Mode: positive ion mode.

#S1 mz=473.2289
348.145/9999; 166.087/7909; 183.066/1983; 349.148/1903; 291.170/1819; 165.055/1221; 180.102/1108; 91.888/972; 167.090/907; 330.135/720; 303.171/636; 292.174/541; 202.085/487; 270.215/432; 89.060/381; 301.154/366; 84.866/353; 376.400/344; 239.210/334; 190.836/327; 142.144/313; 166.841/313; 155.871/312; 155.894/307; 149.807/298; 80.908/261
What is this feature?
Tentative composition C25H33N2O7+. Confidence 0.54. Observed at 3.5 min.
Annotated peaks: 348.145 C18H22NO6+; 330.135 C18H20NO5+; 303.171 C17H23N2O3+; 291.170 C16H23N2O3+; 183.066 C9H11O4+; 180.102 C10H14NO2+; 166.087 C9H12NO2+; 165.055 C9H9O3+

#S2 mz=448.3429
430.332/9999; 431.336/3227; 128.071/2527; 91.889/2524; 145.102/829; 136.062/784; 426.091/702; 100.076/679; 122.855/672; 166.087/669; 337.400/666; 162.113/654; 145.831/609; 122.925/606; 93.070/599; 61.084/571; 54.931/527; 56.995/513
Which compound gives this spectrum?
Tentative composition C27H46NO4+. A better scan would help confirm this. Confidence 0.87. Observed at 3.5 min.
Annotated peaks: 430.332 C27H44NO3+; 166.087 C9H12NO2+; 162.113 C7H16NO3+; 145.102 C11H13+; 128.071 C6H10NO2+; 100.076 C5H10NO+; 93.070 C7H9+

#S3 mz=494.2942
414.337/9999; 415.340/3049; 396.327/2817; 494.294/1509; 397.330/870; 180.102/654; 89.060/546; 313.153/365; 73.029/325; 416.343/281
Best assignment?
C27H44NO5S+; most likely C27H43NO5S as [M+H]+. No structure assigned. Confidence 0.80. Observed at 3.5 min.
Annotated peaks: 494.294 precursor; 414.337 C27H44NO2+; 396.327 C27H42NO+; 180.102 C10H14NO2+

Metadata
Sample origin: Homo sapiens
Acquired on: Q Exactive
Preparation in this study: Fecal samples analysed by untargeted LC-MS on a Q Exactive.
Material: feces
Clinical group: inflammatory bowel disease
Study: IBD Stool Samples Metabolomics
